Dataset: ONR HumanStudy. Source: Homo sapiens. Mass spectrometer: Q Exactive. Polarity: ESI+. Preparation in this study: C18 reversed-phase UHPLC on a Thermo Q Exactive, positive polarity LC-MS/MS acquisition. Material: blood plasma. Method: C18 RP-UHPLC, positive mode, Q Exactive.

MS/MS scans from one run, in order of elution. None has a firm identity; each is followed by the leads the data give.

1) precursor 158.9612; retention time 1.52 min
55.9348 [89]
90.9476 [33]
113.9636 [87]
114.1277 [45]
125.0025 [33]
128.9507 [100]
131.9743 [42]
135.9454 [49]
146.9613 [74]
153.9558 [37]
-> Reads as inorganic or metal-containing ion.

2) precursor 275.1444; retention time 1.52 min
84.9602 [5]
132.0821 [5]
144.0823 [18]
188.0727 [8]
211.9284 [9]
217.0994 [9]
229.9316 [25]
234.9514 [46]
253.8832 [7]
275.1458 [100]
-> Reads as inorganic or metal-containing ion. A better scan would help confirm this.

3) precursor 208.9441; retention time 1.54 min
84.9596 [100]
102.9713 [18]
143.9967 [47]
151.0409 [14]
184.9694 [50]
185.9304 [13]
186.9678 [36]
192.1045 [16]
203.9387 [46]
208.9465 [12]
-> Reads as inorganic or metal-containing ion.

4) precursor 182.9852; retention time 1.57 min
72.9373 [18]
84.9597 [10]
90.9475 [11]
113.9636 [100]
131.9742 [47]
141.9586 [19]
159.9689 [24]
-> Reads as inorganic or metal-containing ion.

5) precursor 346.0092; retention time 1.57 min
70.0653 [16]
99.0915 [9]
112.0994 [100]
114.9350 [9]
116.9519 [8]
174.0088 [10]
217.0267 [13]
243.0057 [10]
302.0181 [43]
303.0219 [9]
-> Precursor loses CO2 to 302.0181. By mass alone: 99.0915 C5H11N2+, 70.0653 C4H8N+. Possible markers: 70.0653 (proline immonium).

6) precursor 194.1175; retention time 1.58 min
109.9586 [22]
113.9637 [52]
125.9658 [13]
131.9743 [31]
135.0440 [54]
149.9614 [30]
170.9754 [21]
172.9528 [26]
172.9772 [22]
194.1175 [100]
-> Best ion formula, uncertain: C11H16NO2+. Some main peaks are unassigned, so the spectrum may be mixed.

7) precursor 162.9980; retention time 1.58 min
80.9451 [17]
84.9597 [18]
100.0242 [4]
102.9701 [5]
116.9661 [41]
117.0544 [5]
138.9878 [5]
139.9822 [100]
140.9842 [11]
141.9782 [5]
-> Reads as inorganic or metal-containing ion. A better scan would help confirm this.

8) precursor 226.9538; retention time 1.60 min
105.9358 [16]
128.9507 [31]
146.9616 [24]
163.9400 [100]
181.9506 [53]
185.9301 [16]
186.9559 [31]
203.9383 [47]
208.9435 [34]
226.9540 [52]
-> Reads as inorganic or metal-containing ion.
